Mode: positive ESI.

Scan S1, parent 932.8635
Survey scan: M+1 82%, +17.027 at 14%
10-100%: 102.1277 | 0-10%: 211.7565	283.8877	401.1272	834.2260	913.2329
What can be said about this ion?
Tentative composition C59H114NO6+. Confidence 0.70. Retention time: 727 s. CE 23.

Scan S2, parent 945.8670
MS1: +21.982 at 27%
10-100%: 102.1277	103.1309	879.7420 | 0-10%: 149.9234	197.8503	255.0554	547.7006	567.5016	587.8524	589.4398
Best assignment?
Tentative composition C60H114NO6+. The selected precursor is its M+1 isotope peak. Confidence 0.88. Retention time: 727 s. CE 23.

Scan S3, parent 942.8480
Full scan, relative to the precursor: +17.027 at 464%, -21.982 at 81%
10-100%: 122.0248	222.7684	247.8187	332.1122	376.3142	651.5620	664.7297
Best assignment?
Tentative composition C60H112NO6+. Retention time: 727 s. CE 23.

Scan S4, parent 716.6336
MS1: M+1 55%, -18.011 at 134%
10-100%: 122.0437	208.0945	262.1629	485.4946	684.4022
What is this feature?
Tentative composition C49H82NO2+. A better scan would help confirm this. Some main peaks are unassigned, so the spectrum may be mixed. Retention time: 728 s. CE 23.

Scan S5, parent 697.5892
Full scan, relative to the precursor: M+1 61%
10-100%: 329.2452 [C20H34NaO2+]	697.5887 [precursor] | 0-10%: 221.0081	221.0844	239.0950	267.0789	295.1031	369.1240	369.3507 [C27H45+]	526.2236
Which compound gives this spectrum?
Tentative composition C47H78NaO2+. Likely class: Steroids and steroid derivatives. Confidence 0.60. Retention time: 730 s. CE 23.

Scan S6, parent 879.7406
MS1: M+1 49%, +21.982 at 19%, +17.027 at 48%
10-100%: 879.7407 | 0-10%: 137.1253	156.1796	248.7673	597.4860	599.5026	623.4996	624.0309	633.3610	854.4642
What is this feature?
Tentative composition C55H100NaO6+. A better scan would help confirm this. Retention time: 730 s. CE 23.

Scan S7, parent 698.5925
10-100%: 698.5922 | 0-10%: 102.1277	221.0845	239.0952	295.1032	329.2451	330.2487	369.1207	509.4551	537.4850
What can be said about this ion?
The ion is C47H78NaO2+. The selected precursor is its M+1 isotope peak. The spectrum may be mixed. Retention time: 730 s. CE 23.

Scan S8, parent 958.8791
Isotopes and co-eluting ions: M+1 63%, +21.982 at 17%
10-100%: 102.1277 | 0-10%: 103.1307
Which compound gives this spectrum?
Tentative composition C61H116NO6+. Confidence 0.81. Retention time: 730 s. CE 23.

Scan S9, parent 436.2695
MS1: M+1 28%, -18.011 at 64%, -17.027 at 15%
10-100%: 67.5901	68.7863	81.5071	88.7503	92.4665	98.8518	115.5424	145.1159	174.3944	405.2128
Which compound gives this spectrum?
Tentative composition C24H38NO6+. Some main peaks are unassigned, so the spectrum may be mixed. Retention time: 730 s. CE 23.

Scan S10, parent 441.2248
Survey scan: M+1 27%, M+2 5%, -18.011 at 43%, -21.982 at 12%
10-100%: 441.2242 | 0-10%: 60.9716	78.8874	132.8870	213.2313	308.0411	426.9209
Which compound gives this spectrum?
Tentative composition C24H34NaO6+. This ion alone may not settle the call. Retention time: 731 s. CE 23.

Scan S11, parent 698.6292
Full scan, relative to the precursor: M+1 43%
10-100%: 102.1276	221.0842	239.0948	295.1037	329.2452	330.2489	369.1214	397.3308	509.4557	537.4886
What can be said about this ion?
The ion is C42H84NO6+. Retention time: 731 s. CE 23.

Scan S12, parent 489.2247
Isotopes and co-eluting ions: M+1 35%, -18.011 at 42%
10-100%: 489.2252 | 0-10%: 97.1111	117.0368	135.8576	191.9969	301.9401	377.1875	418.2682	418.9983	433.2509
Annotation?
No confident formula. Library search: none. Retention time: 731 s. CE 23.

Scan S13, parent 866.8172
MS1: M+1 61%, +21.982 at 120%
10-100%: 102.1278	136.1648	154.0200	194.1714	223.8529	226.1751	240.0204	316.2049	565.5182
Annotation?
The ion is C54H108NO6+. Retention time: 732 s. CE 23.

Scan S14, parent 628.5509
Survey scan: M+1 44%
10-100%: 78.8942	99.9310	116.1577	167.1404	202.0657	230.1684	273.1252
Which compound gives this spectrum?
Tentative composition C37H74NO6+. A better scan would help confirm this. Some main peaks are unassigned, so the spectrum may be mixed. Retention time: 732 s. CE 23.

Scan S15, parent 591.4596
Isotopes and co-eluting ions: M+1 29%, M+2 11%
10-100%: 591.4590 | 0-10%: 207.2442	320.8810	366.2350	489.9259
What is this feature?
The ion is C34H64NaO6+. This ion alone may not settle the call. Retention time: 733 s. CE 23.

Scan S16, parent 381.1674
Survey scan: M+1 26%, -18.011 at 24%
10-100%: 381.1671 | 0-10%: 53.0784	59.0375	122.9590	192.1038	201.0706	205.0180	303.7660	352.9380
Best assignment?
Tentative composition C21H26NaO5+. This ion alone may not settle the call. Retention time: 733 s. CE 23.

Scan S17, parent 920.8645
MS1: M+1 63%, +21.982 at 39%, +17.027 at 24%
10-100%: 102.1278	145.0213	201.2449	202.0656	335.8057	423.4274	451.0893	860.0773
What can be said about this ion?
The ion is C58H114NO6+. Some main peaks are unassigned, so the spectrum may be mixed. Retention time: 734 s. CE 23.

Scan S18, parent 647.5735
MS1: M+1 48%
10-100%: 279.2293 [C16H32NaO2+]	647.5742 [precursor] | 0-10%: 92.8991	182.9512	254.3032	326.8470	369.3517 [C27H45+]	397.9956
What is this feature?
Tentatively Cholesteryl palmitate, CCCCCCCCCCCCCCCC(=O)OC1CCC2(C)C(=CCC3C2CCC2(C)C(C(C)CCCC(C)C)CCC32)C1 or a related isomer (C43H76O2, [M+Na]+). Confidence 0.52. Retention time: 734 s. CE 23.

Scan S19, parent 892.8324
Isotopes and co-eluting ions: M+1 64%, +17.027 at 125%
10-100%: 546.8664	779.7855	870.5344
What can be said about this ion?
Tentative composition C56H110NO6+. Retention time: 734 s. CE 23.

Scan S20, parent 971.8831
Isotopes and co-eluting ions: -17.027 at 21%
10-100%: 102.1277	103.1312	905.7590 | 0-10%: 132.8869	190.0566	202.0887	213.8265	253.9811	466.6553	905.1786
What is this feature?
Tentative composition C62H116NO6+. The selected precursor is its M+1 isotope peak. Confidence 0.89. Retention time: 734 s. CE 23.

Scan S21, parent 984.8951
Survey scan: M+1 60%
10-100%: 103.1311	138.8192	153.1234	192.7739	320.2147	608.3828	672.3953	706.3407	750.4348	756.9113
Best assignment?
Tentative composition C63H118NO6+. Some main peaks are unassigned, so the spectrum may be mixed. Retention time: 735 s. CE 23.

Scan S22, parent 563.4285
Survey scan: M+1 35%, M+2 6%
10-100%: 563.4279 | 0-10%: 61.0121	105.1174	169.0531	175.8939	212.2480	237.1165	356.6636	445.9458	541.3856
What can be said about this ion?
The ion is C32H60NaO6+. This ion alone may not settle the call. Retention time: 735 s. CE 23.

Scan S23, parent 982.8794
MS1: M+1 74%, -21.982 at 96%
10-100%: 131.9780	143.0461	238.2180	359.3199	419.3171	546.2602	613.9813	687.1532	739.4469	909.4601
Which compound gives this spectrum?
Tentative composition C63H116NO6+. Some main peaks are unassigned, so the spectrum may be mixed. Retention time: 735 s. CE 23.

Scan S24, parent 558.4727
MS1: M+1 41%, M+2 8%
10-100%: 60.9601	89.0598	133.0861	177.1123	369.2996 [C22H41O4+]	397.3314 [C24H45O4+]	415.2538	541.3899 | 0-10%: 136.1704	399.3531
Which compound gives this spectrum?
Tentative composition C32H64NO6+. Retention time: 735 s. CE 23.

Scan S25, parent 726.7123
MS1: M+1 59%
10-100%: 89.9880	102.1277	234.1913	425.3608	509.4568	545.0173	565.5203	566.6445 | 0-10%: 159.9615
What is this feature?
Tentative composition C49H92NO2+. Confidence 0.65. Retention time: 735 s. CE 23.

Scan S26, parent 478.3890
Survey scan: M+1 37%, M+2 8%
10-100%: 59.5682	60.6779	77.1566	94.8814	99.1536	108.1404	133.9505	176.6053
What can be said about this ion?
Tentative composition C29H52NO4+. Some main peaks are unassigned, so the spectrum may be mixed. Retention time: 735 s. CE 23.

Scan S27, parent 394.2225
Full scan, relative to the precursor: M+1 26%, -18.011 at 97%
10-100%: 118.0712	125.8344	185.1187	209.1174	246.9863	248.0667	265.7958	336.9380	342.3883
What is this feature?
Tentative composition C21H32NO6+. Retention time: 736 s. CE 23.

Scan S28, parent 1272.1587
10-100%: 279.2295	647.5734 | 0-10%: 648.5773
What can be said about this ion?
Tentative composition C86H152NaO4+. Some main peaks are unassigned, so the spectrum may be mixed. Retention time: 737 s. CE 23.

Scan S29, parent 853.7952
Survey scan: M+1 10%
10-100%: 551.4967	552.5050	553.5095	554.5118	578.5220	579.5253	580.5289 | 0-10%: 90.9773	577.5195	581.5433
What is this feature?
Tentative composition C52H105N2O6+. This ion alone may not settle the call. Retention time: 737 s. CE 23.

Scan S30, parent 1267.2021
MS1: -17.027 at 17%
10-100%: 369.3515 [C27H45+]	370.3553 | 0-10%: 160.0196	202.0887	228.0554	247.9001	254.0405	432.4430	823.0576	971.7709
Which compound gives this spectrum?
Tentative composition C86H156NO4+. This ion alone may not settle the call. Confidence 0.83. Retention time: 737 s. CE 23.

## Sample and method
Organism or sample type: Homo sapiens
MS platform: Thermo Orbitrap Exploris 240
Preparation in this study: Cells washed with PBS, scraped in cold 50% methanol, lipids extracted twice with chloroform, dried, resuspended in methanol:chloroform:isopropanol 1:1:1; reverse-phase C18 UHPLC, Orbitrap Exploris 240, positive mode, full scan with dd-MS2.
Run details: treatment: mock infection; material: cultured fibroblast cells; strain: HFF-hTERT fibroblasts; time: 48 hours post infection; infection status: Uninfected
Project: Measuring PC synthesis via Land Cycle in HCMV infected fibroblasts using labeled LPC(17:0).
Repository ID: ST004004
